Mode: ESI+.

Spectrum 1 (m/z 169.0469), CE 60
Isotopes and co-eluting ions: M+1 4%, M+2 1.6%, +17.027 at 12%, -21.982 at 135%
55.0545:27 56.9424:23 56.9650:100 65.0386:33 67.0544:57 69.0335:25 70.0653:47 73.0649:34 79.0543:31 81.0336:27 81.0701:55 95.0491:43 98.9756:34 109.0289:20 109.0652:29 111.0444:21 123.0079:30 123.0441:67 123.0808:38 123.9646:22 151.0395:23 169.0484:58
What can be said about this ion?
Small ions: 73.0649 C4H9O+, 69.0335 C4H5O+, 67.0544 C5H7+, 55.0545 C4H7+. RT = 1.1 min

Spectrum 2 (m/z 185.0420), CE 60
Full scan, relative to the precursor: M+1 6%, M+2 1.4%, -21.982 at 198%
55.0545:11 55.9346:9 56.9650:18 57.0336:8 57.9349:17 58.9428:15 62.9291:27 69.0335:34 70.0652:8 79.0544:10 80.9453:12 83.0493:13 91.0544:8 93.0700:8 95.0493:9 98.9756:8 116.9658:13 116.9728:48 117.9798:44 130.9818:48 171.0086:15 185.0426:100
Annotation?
Small ions: 83.0493 C5H7O+, 69.0335 C4H5O+, 57.0336 C3H5O+, 55.0545 C4H7+. RT = 1.1 min

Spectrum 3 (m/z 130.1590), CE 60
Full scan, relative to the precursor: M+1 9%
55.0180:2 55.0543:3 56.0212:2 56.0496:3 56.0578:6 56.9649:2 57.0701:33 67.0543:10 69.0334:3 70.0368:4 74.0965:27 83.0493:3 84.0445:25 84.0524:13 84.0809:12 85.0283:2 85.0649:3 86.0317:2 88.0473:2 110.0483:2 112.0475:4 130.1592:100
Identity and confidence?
The ion is C8H20N+. RT = 1.1 min

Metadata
MS platform: Thermo Q Exactive Orbitrap
Sample metadata: run type: pooled QC; method: positive mode, data-dependent top5 MS2; material: Plant; chromatography: Reversed phase; ACQUITY UPLC BEH C18 (100 x 2.1mm,1.7um)
Study: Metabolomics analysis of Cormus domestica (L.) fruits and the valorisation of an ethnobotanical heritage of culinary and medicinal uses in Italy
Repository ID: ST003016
